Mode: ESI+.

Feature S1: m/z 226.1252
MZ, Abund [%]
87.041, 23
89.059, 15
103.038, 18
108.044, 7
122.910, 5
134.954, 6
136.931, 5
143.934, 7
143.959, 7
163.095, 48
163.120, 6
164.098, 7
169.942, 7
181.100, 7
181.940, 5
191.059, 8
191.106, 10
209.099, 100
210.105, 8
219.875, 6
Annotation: Precursor loses NH3 to 209.099. No formula scored well. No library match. Elutes at 1.0 min.

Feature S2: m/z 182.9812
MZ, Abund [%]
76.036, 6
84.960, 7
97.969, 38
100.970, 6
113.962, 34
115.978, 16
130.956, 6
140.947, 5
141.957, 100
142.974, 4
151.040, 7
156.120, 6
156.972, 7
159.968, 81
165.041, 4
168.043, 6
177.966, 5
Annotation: Likely inorganic or metal-containing ion. Estimated probability 0.80. Elutes at 1.5 min.

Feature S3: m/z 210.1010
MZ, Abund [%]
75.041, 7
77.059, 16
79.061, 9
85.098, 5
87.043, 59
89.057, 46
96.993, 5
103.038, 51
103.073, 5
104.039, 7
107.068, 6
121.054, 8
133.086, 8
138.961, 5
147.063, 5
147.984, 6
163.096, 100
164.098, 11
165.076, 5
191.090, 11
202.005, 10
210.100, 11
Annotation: By mass alone: 133.086 C6H13O3+, 87.043 C4H7O2+, 77.059 C3H9O2+. No formula scored well. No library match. Elutes at 1.0 min.

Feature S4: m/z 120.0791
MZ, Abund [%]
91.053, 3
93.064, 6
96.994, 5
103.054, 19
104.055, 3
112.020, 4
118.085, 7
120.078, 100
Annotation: By mass alone: 103.054 C8H7+. No formula scored well. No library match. Elutes at 0.7 min.

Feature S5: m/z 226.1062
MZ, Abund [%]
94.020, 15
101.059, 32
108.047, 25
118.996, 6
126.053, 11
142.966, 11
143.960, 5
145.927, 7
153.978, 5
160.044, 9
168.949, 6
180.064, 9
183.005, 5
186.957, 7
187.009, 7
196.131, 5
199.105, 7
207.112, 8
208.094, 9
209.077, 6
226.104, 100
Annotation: Precursor loses H2O to 208.094, C2H6O to 180.064. No formula scored well. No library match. Elutes at 0.5 min.

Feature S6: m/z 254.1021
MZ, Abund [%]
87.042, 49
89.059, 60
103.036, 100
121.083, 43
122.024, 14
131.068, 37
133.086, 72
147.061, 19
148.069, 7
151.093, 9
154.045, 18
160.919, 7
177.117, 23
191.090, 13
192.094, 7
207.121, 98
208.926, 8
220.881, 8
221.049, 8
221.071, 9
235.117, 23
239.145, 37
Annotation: Tentative composition C12H16NO5+. The call may need more than this one scan. Much of the strong signal is not assigned to this ion. Elutes at 1.9 min.

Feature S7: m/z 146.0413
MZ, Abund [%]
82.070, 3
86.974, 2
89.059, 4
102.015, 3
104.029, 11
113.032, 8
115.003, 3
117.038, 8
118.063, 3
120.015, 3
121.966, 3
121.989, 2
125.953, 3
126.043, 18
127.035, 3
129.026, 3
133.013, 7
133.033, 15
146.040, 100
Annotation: No formula scored well. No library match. Elutes at 1.8 min.

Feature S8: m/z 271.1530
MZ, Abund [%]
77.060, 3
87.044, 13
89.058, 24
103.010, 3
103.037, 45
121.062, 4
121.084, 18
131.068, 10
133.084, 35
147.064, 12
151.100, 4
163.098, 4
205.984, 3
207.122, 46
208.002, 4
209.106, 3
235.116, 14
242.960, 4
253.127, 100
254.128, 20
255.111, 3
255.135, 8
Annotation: Tentative composition C14H23O5+. The call may need more than this one scan. Much of the strong signal is not assigned to this ion. Elutes at 1.8 min.

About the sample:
Organism or sample type: Homo sapiens
Instrument: maXis impact HD
Preparation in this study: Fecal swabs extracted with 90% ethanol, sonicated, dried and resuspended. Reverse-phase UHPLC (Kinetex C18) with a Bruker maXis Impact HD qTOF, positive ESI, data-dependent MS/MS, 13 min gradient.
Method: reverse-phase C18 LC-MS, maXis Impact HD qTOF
Extract: 90% ethanol-water
Material: stool (fecal swab)
Study: American Gut Phase 1 - Metabolomics
Tags: human, stool, fecal, metabolome
Accession: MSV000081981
